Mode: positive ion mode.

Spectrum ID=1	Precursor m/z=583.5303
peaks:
85.1029, 4%
117.0890, 6%
125.9867, 4%
135.1202, 6%
145.1008, 5% C11H13+
150.1385, 5%
153.1314, 5%
164.1160, 4%
199.1667, 7%
213.1873, 8%
227.2060, 7%
247.2419, 17% C18H31+
265.2531, 57% C18H33O+
266.2653, 9%
283.2640, 100% C18H35O2+
284.2697, 10%
299.2588, 18% C18H35O3+
344.2419, 5%
453.3189, 5%
524.5003, 6%
529.4998, 9% C36H65O2+
547.4948, 7%
548.5101, 11%
566.5174, 4%
581.2830, 6%
Interpretation: C36H71O5+; most likely C36H70O5 as [M+H]+. No structure assigned. Likely class: Fatty Acyls. Estimated probability 0.80. Retention time: 575 s.
Possible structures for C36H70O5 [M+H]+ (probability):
0.14 12-(12-hydroxyoctadecanoyloxy)octadecanoic acid, CCCCCCC(O)CCCCCCCCCCC(=O)OC(CCCCCC)CCCCCCCCCCC(=O)O
0.06 12-(7-hydroxyoctadecanoyloxy)octadecanoic acid, CCCCCCCCCCCC(O)CCCCCC(=O)OC(CCCCCC)CCCCCCCCCCC(=O)O
0.05 2-(2-hexadecanoyloxyethoxy)ethyl hexadecanoate, CCCCCCCCCCCCCCCC(=O)OCCOCCOC(=O)CCCCCCCCCCCCCCC
0.75 not listed

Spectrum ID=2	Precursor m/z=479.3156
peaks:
87.0449, 7% C4H7O2+
98.9837, 100% H4O4P+
116.9913, 7%
124.9341, 19%
177.1620, 9%
225.1057, 9%
253.0092, 9%
267.1728, 6% C12H28O4P+
311.1336, 12%
329.1453, 7%
361.1692, 12%
435.3594, 13%
436.3792, 9%
465.3959, 10%
477.2414, 7%
Interpretation: Tentative composition C24H48O7P+. This scan alone may not settle the call. Estimated probability 0.71. Retention time: 590 s.

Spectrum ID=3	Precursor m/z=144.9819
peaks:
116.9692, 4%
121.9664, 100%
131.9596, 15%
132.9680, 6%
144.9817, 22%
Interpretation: Tentative composition C2H7ClO3P+. This scan alone may not settle the call. Some main peaks are unassigned, so the spectrum may be mixed. Retention time: 602 s.

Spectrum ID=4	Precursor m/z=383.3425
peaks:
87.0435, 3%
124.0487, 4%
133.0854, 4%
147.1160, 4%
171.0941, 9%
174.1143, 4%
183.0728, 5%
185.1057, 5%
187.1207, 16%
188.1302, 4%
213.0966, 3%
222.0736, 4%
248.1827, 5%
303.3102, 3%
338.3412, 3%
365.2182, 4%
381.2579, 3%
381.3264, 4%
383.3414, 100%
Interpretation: Tentative composition C26H43N2+. This scan alone may not settle the call. Retention time: 590 s.

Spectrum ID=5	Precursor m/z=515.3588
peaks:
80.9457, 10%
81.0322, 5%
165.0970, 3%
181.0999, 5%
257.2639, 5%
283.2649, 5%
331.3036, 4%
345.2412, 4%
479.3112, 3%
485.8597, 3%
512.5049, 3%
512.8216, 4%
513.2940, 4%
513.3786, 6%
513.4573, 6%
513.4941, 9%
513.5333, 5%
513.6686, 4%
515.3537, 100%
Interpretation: Tentative composition C28H51O8+. This scan alone may not settle the call. Retention time: 602 s.

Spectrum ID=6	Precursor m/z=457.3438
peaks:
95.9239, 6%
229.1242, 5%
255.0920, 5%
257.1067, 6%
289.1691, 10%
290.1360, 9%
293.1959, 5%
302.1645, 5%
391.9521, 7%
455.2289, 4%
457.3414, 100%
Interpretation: Tentative composition C28H45N2O3+. This scan alone may not settle the call. Retention time: 581 s.

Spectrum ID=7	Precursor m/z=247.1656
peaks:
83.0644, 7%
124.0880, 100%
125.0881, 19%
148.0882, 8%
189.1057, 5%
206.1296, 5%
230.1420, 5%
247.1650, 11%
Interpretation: Ion formula C11H23N2O4+; adduct and structure open. This scan alone may not settle the call. Estimated probability 0.95. Retention time: 583 s.

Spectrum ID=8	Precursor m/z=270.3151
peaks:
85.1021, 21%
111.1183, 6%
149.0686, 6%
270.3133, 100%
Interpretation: Ion formula C18H40N+; adduct and structure open. This scan alone may not settle the call. Retention time: 589 s.

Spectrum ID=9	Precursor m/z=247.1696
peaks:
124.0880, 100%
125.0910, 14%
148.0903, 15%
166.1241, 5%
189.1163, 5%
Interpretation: Tentative composition C16H23O2+. This scan alone may not settle the call. Estimated probability 0.87. Retention time: 594 s.

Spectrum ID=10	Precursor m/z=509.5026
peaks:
79.0516, 11%
89.0590, 10%
127.1486, 11% C9H19+
137.0546, 8%
169.9531, 11%
177.1095, 7%
227.2015, 15% C14H27O2+
243.2436, 7% C14H31N2O+
253.2648, 13% C16H33N2+
254.2113, 6% C15H28NO2+
254.2484, 89% C16H32NO+
257.1664, 8%
271.2815, 9%
282.2774, 54% C18H36NO+
283.1355, 8%
283.1752, 10%
283.1889, 12%
283.2736, 25% C17H35N2O+
284.2776, 11%
299.3001, 14%
364.1152, 12%
389.1883, 10%
408.2337, 10%
451.2041, 7%
461.3363, 8%
506.3320, 10%
507.3232, 18%
509.5053, 100% precursor
Interpretation: Tentative composition C32H65N2O2+. This scan alone may not settle the call. Estimated probability 0.79. Retention time: 582 s.

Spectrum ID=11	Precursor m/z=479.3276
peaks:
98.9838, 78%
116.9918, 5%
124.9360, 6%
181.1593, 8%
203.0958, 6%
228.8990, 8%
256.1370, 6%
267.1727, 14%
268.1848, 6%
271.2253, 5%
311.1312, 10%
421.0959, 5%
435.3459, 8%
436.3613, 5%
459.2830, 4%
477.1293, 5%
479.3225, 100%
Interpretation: Ranked ion formulas (unconfirmed): C28H48O4P+ (score 0.10, explains 49%). Retention time: 584 s.

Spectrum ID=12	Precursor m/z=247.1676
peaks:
124.0857, 100% C6H10N3+
125.0906, 11%
165.1082, 9%
191.1577, 7%
202.1037, 6%
206.1425, 12%
247.1715, 20%
Interpretation: Tentative composition C12H19N6+. This scan alone may not settle the call. Estimated probability 0.83. Retention time: 596 s.

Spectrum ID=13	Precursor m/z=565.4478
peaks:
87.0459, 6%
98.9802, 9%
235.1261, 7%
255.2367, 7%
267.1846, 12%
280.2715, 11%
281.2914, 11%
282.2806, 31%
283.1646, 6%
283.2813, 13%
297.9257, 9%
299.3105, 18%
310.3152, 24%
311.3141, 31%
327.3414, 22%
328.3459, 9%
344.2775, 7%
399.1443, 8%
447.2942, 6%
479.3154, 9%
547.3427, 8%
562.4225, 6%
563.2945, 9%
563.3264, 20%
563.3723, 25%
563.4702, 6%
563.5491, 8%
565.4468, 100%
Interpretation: Tentative composition C32H62NaO6+. This ion alone may not settle the call. Retention time: 586 s.

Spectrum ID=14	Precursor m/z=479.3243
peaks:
85.1008, 7% C6H13+
98.9841, 100%
107.9720, 4%
111.1153, 4%
116.9988, 8%
117.0909, 7% C6H13O2+
124.9390, 12%
145.1384, 5%
146.0704, 6%
156.0206, 4%
225.1536, 7%
237.1390, 5% C16H17N2+
267.1702, 34%
268.1687, 4% C18H22NO+
294.9656, 5%
311.1384, 13%
347.1690, 4%
435.3106, 6%
435.3681, 14%
436.3706, 15%
477.3134, 4%
477.4001, 4%
479.3234, 76% precursor
Interpretation: Tentative composition C28H44N2NaO3+. This ion alone may not settle the call. Estimated probability 0.68. Retention time: 579 s.

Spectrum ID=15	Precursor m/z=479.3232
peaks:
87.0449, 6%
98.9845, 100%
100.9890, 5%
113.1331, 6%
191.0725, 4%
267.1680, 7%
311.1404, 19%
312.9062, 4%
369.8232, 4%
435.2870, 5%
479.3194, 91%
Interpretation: Low-mass fragments fit 113.1331 C8H17+, 87.0449 C4H7O2+. Retention time: 584 s.

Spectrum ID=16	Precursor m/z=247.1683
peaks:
107.0552, 7%
122.0967, 5% C8H12N+
124.0343, 5%
124.0876, 100% C6H10N3+
125.0919, 28%
148.0923, 9%
163.1513, 7%
166.1127, 5%
189.1081, 5%
206.1394, 22% C10H16N5+
247.1666, 12% precursor
Interpretation: Tentative composition C12H19N6+. This scan alone may not settle the call. Estimated probability 0.86. Retention time: 580 s.

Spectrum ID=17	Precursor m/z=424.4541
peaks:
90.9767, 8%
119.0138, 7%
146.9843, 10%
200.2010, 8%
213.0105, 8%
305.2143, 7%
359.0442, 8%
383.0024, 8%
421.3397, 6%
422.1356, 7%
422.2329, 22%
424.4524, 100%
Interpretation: Tentative composition C28H58NO+. This scan alone may not settle the call. Retention time: 598 s.

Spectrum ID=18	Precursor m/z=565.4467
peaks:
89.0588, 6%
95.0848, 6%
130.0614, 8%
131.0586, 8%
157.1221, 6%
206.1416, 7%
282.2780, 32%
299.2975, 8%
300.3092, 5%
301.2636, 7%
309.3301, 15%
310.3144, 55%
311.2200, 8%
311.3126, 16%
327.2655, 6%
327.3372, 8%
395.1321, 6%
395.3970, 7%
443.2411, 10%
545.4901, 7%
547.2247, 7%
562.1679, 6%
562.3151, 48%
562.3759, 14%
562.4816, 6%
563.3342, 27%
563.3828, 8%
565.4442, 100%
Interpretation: Tentative composition C32H62NaO6+. This ion alone may not settle the call. Retention time: 583 s.

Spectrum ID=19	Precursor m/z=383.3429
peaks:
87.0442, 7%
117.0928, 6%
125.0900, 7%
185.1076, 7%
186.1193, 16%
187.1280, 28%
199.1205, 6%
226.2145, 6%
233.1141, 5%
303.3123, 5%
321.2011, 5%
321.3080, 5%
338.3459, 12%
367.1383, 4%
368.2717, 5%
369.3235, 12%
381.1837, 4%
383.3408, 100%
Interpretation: Tentative composition C26H43N2+. This scan alone may not settle the call. Retention time: 588 s.

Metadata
Species: Homo sapiens
Instrument: maXis
Study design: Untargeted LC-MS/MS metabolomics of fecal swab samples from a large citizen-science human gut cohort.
Material: feces
Extract: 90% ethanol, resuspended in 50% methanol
Clinical group: healthy
Dataset: AmericanGut3K dataset
Repository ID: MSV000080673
